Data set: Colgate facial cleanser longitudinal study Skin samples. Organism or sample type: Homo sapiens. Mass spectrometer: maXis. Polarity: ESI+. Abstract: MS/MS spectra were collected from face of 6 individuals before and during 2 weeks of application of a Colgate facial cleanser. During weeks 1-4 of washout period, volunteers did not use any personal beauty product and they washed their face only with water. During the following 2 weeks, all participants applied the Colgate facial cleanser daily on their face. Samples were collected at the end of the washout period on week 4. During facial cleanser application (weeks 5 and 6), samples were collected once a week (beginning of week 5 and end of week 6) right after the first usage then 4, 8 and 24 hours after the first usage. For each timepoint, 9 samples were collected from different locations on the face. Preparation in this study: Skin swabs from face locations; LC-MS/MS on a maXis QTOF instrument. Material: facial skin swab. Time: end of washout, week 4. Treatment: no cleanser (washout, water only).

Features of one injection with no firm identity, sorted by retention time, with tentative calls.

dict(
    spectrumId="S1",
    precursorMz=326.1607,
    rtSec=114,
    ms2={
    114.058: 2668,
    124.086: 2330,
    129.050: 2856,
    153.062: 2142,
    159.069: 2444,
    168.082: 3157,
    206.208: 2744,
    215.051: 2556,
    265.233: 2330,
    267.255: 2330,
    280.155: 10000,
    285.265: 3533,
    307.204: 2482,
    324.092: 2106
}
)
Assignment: Mass differences fit CH2O2 to 280.155. Formula: undetermined. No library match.

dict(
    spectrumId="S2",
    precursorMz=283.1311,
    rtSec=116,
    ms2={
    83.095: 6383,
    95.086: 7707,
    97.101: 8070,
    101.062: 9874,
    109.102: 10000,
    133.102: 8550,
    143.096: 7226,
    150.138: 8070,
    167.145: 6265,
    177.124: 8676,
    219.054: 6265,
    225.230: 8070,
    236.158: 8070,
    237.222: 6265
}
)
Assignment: Small ions: 133.102 C10H13+, 109.102 C8H13+, 97.101 C7H13+, 95.086 C7H11+. Formula: undetermined. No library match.

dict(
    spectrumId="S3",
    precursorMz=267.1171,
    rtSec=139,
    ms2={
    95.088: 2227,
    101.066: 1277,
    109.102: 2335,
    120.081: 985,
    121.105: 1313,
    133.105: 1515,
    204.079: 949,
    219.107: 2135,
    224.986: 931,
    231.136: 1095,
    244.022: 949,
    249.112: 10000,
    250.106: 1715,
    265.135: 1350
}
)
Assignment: Small ions: 120.081 C8H10N+, 109.102 C8H13+. Formula: undetermined. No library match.

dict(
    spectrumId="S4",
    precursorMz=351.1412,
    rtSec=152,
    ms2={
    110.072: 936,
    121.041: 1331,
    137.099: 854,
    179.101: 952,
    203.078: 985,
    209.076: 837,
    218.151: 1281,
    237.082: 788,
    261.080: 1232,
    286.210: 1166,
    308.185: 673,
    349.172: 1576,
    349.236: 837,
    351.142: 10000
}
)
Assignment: Best ion formula, uncertain: C16H24NaO7+. This ion alone may not settle the call.

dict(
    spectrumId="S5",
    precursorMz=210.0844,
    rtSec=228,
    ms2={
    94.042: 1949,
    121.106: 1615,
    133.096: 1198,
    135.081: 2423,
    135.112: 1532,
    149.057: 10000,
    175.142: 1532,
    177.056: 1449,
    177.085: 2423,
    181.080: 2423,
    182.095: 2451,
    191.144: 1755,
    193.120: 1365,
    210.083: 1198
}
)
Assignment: Small ions: 135.081 C9H11O+, 133.096 C5H13N2O2+. Formula: undetermined. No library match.

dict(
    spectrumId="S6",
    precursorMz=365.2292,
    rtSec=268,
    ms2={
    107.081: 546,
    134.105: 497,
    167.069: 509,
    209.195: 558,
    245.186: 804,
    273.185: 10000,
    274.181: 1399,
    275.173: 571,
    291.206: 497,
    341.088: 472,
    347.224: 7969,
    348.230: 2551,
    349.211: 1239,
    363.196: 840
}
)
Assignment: Best ion formula, uncertain: C21H33O5+. A better scan would help confirm this.

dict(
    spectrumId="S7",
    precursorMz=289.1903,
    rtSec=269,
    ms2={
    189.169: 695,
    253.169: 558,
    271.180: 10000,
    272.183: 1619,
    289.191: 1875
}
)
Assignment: Likely formula C17H24N2O2 ([M+H]+, ion C17H25N2O2+). Estimated probability 0.80.
Peaks: m/z 253.169 C17H21N2+ loss of 2 H2O; m/z 271.180 C17H23N2O+ loss of H2O; m/z 289.191 C17H25N2O2+ (precursor)

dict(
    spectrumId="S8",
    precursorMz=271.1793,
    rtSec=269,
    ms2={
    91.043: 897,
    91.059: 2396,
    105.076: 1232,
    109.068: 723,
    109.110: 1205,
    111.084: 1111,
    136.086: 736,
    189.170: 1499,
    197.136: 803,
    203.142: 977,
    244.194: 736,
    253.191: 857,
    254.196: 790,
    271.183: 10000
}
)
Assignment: Best ion formula, uncertain: C17H23N2O+. This ion alone may not settle the call.

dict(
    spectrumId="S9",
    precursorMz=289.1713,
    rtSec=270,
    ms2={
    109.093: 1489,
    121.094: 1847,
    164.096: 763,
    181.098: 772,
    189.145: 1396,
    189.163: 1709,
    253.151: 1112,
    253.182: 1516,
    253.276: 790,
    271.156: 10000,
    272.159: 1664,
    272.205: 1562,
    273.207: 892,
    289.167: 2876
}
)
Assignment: Mass differences fit 2 H2O to 253.151. Formula: undetermined. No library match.

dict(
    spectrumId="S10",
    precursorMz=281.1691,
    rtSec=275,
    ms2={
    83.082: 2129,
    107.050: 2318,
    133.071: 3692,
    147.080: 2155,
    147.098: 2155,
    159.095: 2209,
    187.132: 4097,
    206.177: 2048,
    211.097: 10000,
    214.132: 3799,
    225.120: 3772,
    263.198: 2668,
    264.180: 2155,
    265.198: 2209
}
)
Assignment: Small ions: 107.050 C7H7O+. Formula: undetermined. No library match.

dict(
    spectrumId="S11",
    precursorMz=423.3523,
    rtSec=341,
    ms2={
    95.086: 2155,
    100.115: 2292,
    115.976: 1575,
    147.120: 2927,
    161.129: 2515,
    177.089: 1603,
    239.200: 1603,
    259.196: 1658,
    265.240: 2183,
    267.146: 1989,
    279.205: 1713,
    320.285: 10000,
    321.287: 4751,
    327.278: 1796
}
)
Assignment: Small ions: 95.086 C7H11+. Formula: undetermined. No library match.

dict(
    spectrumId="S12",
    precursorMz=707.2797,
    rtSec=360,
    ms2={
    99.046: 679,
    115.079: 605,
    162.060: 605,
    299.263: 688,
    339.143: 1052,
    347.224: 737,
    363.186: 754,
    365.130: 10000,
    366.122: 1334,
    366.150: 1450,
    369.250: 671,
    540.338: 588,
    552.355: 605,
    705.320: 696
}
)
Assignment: [2M+Na]+ of C20H22O5; a weak lead is Di(propylene glycol) dibenzoate, CC(COCC(C)OC(=O)c1ccccc1)OC(=O)c1ccccc1 or something close to it. This ion alone may not settle the call. Estimated probability 0.57.

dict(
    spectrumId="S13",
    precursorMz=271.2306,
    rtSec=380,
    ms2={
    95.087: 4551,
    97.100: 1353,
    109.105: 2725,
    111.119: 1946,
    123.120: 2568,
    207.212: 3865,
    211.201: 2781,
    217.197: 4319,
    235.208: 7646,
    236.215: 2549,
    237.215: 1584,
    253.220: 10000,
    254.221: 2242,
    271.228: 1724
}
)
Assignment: Mass differences fit H2O to 253.220, 2 H2O to 235.208. Formula: undetermined. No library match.

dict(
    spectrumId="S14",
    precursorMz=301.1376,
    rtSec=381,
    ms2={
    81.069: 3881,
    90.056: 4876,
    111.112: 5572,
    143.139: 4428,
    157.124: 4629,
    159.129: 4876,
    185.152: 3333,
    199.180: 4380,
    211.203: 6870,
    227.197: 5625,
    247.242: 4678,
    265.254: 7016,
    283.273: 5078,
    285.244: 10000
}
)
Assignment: Small ions: 90.056 C3H8NO2+. Formula: undetermined. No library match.

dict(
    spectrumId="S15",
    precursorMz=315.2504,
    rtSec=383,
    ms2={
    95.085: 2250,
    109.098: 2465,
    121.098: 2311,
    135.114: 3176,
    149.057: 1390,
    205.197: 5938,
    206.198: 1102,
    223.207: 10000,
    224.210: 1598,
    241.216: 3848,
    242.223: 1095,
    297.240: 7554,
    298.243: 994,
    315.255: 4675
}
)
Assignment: A weak lead: MG 15:1, C18H34O4, [M+H]+. A better scan would help confirm this. Estimated probability 0.54.
Peaks: m/z 95.085 C7H11+; m/z 223.207 C15H27O+ loss of C3H8O3; m/z 241.216 C15H29O2+ loss of C3H6O2; m/z 297.240 C18H33O3+ loss of H2O; m/z 315.255 C18H35O4+ (precursor)

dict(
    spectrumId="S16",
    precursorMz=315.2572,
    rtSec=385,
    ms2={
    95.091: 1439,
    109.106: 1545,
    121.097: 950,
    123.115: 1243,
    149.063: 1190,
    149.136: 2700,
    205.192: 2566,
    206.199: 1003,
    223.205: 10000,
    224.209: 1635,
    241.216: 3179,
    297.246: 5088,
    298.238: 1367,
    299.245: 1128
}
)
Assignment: Mass differences fit H2O to 297.246. Formula: undetermined. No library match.

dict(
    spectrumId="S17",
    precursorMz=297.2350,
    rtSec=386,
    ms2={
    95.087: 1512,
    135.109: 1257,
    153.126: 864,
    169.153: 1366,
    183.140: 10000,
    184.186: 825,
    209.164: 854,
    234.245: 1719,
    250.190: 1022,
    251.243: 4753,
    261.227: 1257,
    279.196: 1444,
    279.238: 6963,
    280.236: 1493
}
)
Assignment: Small ions: 95.087 C7H11+. Formula: undetermined. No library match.

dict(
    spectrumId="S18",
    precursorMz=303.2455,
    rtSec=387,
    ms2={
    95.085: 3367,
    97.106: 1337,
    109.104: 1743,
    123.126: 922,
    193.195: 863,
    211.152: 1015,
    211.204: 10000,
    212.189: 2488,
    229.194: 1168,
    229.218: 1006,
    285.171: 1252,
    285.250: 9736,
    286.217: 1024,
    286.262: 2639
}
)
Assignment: Small ions: 95.085 C7H11+. Formula: undetermined. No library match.

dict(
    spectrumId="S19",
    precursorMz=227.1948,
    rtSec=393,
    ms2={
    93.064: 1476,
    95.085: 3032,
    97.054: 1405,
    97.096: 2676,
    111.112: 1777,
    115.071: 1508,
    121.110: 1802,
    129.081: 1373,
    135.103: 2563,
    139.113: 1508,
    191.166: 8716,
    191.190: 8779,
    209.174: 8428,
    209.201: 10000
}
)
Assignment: Formula: undetermined. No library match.

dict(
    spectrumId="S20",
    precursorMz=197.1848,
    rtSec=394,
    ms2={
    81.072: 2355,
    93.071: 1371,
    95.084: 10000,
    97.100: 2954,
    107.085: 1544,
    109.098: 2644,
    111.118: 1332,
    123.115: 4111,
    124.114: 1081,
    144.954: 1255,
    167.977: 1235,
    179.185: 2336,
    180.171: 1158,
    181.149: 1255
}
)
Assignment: Formula: undetermined. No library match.

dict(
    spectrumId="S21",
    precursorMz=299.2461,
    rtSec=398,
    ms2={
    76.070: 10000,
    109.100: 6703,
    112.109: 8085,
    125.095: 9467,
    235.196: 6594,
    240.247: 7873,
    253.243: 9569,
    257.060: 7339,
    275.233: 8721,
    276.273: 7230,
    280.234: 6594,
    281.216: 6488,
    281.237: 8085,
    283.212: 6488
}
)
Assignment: Mass differences fit H2O to 281.237. Formula: undetermined. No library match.

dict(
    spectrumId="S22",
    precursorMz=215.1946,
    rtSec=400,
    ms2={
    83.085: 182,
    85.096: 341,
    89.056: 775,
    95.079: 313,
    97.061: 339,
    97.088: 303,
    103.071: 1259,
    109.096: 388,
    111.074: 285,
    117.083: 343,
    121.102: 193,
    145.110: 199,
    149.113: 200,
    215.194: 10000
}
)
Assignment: Formula: undetermined. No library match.

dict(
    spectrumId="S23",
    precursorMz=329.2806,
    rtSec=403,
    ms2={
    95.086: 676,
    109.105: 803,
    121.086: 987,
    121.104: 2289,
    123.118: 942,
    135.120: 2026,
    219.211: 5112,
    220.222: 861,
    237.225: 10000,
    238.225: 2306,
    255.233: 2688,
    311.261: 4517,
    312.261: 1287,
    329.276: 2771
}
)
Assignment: Small ions: 95.086 C7H11+. Formula: undetermined. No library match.

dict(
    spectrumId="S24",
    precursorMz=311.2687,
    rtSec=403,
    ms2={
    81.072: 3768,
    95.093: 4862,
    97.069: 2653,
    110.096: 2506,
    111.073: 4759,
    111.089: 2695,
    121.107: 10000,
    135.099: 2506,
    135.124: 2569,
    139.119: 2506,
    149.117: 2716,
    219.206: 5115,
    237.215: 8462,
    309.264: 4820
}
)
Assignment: Small ions: 110.096 C7H12N+. Formula: undetermined. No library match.

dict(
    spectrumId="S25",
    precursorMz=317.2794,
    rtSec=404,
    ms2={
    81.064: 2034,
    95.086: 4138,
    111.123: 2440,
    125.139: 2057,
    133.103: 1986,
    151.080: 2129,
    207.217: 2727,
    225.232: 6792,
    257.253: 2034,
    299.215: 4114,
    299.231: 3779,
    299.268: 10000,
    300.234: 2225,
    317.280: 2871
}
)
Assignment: Mass differences fit H2O to 299.268. Small ions: 95.086 C7H11+. Formula candidates: C17H37N2O3+, score 0.42. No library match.

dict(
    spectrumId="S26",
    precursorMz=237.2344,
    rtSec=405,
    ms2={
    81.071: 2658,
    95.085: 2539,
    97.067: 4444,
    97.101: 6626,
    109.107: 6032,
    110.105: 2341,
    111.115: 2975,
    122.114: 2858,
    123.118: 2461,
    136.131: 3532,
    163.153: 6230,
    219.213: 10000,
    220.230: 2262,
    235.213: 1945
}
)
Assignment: Small ions: 123.118 C9H15+, 95.085 C7H11+, 81.071 C6H9+. Formula: undetermined. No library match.

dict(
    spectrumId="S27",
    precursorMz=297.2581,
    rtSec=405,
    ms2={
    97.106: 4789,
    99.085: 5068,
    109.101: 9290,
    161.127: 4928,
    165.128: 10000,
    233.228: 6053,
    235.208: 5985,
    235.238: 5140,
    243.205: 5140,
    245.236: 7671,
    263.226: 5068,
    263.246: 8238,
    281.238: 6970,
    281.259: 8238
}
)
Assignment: Small ions: 109.101 C8H13+. Formula: undetermined. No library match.

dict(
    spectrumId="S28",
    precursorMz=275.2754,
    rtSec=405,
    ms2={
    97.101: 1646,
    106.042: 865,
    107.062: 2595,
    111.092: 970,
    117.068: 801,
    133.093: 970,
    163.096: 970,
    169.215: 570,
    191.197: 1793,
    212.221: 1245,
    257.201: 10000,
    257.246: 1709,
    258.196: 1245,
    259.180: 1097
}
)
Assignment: Formula: undetermined. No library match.

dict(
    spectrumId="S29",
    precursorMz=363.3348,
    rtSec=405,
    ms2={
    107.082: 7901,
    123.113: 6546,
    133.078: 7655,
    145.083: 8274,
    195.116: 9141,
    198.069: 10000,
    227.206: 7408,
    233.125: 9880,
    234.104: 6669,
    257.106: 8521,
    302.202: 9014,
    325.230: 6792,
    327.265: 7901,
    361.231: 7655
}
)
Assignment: Formula: undetermined. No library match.
